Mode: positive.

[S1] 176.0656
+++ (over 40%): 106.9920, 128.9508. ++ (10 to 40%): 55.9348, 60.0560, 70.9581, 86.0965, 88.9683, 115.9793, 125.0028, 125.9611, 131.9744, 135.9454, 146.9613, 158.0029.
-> No annotation. Retention 24 s.

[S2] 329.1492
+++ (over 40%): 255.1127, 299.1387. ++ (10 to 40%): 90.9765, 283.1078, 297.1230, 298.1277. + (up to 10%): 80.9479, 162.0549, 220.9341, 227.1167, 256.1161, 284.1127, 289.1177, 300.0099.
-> Tentative composition C18H21N2O4+. (p = 0.59). Retention 237 s.
Peak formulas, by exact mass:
  162.0549 C9H8NO2+
  255.1127 C15H15N2O2+ (loss of C3H6O2)
  283.1078 C16H15N2O3+ (loss of C2H6O)
  289.1177 C15H17N2O4+ (loss of C3H4)
  297.1230 C17H17N2O3+ (loss of CH4O)
  299.1387 C17H19N2O3+ (loss of CH2O)

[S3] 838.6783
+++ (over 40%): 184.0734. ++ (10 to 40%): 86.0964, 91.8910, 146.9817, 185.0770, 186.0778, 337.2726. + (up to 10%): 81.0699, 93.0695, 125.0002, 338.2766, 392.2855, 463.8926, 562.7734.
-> By mass alone: 93.0695 C7H9+, 86.0964 C5H12N+, 81.0699 C6H9+. Retention 388 s.

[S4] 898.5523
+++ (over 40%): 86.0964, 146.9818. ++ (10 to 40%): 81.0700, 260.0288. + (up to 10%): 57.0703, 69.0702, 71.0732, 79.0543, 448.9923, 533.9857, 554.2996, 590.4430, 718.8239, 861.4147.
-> By mass alone: 86.0964 C5H12N+, 81.0700 C6H9+, 79.0543 C6H7+, 69.0702 C5H9+, 57.0703 C4H9+. Often a marker: 86.0964 (leucine or isoleucine immonium); isomers are possible. Retention 398 s.

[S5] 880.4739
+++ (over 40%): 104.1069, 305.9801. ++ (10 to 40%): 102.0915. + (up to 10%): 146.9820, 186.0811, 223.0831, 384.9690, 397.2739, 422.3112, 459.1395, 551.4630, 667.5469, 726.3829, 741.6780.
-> By mass alone: 104.1069 C5H14NO+, 102.0915 C5H12NO+. Often a marker: 104.1069 (choline); isomers are possible. Retention 421 s.

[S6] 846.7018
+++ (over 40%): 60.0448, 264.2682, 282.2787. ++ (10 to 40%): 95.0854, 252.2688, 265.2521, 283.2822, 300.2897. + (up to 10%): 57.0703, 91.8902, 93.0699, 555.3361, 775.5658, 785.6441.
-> Likely formula C48H95NO10 ([M+H]+, ion C48H96NO10+). Likely class: Sphingolipids. (p = 0.89). Retention 462 s.
Peak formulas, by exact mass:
  57.0703 C4H9+
  60.0448 C2H6NO+
  93.0699 C7H9+
  95.0854 C7H11+
  252.2688 C17H34N+
  264.2682 C18H34N+
  265.2521 C18H33O+
  282.2787 C18H36NO+
  300.2897 C18H38NO2+

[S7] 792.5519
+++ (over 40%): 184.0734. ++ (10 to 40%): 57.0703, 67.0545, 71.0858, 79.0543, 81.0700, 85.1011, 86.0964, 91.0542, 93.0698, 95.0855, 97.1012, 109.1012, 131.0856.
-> Tentative composition C45H79NO8P+. Likely class: Glycerophospholipids. (p = 0.85). Retention 500 s.
Peak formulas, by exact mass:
  57.0703 C4H9+
  67.0545 C5H7+
  71.0858 C5H11+
  79.0543 C6H7+
  81.0700 C6H9+
  85.1011 C6H13+
  86.0964 C5H12N+
  91.0542 C7H7+
  93.0698 C7H9+
  95.0855 C7H11+
  97.1012 C7H13+
  109.1012 C8H13+
  131.0856 C10H11+
  184.0734 C5H15NO4P+

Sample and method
Source: Mus sp.
MS platform: Q Exactive
Sample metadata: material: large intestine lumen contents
Project: Mice GI lumen contents
Tags: Metabolomics, Mice, Mice GI contents
Repository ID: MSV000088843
